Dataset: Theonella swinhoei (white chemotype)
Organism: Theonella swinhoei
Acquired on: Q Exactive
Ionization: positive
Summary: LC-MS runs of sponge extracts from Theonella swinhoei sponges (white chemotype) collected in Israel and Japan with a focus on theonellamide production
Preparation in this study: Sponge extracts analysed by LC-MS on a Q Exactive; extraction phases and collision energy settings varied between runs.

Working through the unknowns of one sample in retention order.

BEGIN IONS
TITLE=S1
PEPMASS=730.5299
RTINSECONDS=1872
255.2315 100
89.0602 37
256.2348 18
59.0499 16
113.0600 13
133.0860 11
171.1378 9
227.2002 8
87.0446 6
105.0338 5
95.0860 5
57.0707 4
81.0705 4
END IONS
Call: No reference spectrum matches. No formula scored well. Small ions: 113.0600 C6H9O2+, 89.0602 C4H9O2+, 59.0499 C3H7O+. Commonly read as 89.0602 (polyethylene glycol unit), though other structures fit.

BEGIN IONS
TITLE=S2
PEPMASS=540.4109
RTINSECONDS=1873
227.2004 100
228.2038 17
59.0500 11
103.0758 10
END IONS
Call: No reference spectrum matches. No formula scored well. Small ions: 103.0758 C5H11O2+, 59.0500 C3H7O+.

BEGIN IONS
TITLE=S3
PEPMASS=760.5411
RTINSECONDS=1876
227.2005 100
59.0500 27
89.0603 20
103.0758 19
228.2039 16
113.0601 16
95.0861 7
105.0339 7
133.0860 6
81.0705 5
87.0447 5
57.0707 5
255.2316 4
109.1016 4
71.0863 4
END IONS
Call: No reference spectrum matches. No formula scored well. Small ions: 103.0758 C5H11O2+, 89.0603 C4H9O2+, 59.0500 C3H7O+. Commonly read as 89.0603 (polyethylene glycol unit), though other structures fit.

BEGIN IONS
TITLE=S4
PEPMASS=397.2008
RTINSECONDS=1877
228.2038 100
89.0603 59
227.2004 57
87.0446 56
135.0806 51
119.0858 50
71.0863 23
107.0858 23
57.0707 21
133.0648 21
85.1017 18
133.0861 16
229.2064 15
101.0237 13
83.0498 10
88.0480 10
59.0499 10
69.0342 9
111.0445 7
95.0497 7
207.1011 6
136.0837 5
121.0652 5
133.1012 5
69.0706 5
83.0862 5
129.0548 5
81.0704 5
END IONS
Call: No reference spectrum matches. No formula scored well. Small ions: 119.0858 C9H11+, 89.0603 C4H9O2+, 87.0446 C4H7O2+. Commonly read as 89.0603 (polyethylene glycol unit), though other structures fit.

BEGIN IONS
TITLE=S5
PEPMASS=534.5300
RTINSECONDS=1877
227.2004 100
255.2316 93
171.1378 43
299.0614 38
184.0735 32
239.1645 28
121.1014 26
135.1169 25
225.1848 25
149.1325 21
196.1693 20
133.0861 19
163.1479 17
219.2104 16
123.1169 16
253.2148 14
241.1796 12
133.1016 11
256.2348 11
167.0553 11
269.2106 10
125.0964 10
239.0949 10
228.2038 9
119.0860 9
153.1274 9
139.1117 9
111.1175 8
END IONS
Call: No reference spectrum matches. No formula scored well. Small ions: 149.1325 C11H17+, 135.1169 C10H15+, 121.1014 C9H13+.

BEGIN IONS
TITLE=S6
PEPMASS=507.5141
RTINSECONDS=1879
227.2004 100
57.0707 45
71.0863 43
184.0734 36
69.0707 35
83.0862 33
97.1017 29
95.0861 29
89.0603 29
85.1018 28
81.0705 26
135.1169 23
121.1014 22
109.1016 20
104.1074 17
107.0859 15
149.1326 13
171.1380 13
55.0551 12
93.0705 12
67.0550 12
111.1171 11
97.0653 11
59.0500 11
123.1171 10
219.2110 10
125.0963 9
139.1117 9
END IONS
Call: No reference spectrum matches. No formula scored well. Small ions: 71.0863 C5H11+, 69.0707 C5H9+, 57.0707 C4H9+.

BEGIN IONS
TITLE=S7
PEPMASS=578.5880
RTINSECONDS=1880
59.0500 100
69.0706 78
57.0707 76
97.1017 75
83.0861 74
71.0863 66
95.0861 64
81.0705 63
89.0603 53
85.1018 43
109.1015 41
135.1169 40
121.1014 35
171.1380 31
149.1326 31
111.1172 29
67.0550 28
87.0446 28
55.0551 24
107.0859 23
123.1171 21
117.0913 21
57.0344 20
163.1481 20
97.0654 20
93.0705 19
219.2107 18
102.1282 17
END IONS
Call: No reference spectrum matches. No formula scored well. Small ions: 69.0706 C5H9+, 59.0500 C3H7O+, 57.0707 C4H9+.

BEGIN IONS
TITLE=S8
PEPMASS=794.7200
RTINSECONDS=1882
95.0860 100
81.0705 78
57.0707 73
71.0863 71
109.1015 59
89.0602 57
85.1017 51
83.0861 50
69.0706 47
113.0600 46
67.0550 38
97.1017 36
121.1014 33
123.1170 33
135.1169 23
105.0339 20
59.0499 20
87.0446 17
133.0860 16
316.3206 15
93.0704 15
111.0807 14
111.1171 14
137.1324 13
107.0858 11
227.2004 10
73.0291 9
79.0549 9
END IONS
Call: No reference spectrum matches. No formula scored well. Small ions: 95.0860 C7H11+, 81.0705 C6H9+, 57.0707 C4H9+.

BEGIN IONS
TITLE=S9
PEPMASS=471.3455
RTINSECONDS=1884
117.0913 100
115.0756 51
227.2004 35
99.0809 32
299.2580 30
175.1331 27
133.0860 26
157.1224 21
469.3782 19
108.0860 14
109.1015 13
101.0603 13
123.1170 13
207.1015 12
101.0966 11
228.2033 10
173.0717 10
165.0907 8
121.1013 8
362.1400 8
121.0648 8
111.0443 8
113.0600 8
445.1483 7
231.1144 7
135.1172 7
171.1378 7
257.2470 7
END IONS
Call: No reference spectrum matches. No formula scored well. Small ions: 117.0913 C6H13O2+, 115.0756 C6H11O2+, 99.0809 C6H11O+.

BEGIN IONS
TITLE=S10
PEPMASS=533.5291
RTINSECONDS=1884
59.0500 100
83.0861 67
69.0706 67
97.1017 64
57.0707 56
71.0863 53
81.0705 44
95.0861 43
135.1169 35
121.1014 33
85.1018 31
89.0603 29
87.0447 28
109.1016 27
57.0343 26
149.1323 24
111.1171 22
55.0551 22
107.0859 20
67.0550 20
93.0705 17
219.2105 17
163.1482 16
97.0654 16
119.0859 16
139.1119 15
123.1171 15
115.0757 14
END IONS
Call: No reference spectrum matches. No formula scored well. Small ions: 83.0861 C6H11+, 69.0706 C5H9+, 59.0500 C3H7O+.

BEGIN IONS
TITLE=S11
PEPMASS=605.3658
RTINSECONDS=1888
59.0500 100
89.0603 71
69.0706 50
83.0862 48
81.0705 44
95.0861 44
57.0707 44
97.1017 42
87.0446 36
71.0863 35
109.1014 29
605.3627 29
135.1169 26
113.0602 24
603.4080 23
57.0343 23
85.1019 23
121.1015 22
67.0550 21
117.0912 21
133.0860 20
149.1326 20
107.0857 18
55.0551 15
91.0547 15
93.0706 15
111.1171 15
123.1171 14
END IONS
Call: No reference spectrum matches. No formula scored well. Small ions: 89.0603 C4H9O2+, 69.0706 C5H9+, 59.0500 C3H7O+. Commonly read as 89.0603 (polyethylene glycol unit), though other structures fit.

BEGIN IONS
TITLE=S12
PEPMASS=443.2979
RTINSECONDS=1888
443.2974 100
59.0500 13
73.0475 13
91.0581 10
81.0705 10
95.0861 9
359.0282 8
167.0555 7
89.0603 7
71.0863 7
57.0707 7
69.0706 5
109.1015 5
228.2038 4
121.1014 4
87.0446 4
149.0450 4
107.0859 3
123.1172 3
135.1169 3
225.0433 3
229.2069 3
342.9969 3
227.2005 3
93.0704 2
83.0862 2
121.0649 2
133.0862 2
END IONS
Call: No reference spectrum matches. No formula scored well. Small ions: 95.0861 C7H11+, 81.0705 C6H9+, 59.0500 C3H7O+.

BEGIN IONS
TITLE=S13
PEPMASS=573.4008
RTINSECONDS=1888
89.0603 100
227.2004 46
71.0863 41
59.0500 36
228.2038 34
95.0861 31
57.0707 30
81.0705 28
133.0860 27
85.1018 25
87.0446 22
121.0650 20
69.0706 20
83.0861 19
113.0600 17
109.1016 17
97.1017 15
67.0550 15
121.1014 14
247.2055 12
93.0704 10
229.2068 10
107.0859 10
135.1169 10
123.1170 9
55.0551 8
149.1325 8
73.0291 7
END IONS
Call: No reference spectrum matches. No formula scored well. Small ions: 89.0603 C4H9O2+, 71.0863 C5H11+, 59.0500 C3H7O+. Commonly read as 89.0603 (polyethylene glycol unit), though other structures fit.

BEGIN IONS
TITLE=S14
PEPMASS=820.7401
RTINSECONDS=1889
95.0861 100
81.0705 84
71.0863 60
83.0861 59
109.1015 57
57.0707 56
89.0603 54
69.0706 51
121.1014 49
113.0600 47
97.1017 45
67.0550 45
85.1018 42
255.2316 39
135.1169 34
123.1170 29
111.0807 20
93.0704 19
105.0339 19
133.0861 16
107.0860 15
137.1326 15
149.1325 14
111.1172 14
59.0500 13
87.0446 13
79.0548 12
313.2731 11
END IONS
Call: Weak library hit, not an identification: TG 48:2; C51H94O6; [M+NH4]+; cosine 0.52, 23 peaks. No formula scored well. Small ions: 95.0861 C7H11+, 81.0705 C6H9+, 71.0863 C5H11+.

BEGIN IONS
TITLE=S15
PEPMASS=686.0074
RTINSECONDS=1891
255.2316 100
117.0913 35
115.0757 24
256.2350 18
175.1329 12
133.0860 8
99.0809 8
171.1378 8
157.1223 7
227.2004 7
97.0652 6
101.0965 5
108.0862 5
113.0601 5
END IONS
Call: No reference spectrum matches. No formula scored well. Small ions: 117.0913 C6H13O2+, 115.0757 C6H11O2+, 99.0809 C6H11O+.

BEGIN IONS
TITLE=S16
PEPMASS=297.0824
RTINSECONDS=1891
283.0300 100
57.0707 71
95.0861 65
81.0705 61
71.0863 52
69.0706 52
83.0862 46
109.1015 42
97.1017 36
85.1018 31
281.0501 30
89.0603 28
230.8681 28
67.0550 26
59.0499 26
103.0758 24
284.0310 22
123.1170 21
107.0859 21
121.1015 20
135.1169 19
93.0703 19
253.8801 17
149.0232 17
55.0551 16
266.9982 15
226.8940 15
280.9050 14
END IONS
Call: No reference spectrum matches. No formula scored well. Small ions: 95.0861 C7H11+, 81.0705 C6H9+, 57.0707 C4H9+.

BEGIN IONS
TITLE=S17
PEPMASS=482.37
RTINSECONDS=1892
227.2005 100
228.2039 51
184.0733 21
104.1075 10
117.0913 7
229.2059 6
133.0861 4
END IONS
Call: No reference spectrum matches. No formula scored well. Small ions: 117.0913 C6H13O2+, 104.1075 C5H14NO+.

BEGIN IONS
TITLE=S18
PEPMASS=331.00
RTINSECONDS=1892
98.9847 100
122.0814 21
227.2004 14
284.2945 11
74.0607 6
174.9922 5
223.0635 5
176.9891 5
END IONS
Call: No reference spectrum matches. No formula scored well. Small ions: 122.0814 C4H12NO3+, 74.0607 C3H8NO+.

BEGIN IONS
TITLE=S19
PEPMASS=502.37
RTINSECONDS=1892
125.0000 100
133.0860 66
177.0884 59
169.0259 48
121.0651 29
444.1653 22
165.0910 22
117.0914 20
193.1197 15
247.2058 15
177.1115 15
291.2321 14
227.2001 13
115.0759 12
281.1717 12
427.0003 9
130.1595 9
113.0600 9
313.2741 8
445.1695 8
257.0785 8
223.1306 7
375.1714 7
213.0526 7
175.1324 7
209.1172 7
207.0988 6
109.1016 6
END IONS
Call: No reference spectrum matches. No formula scored well. Small ions: 121.0651 C8H9O+, 117.0914 C6H13O2+, 115.0759 C6H11O2+.
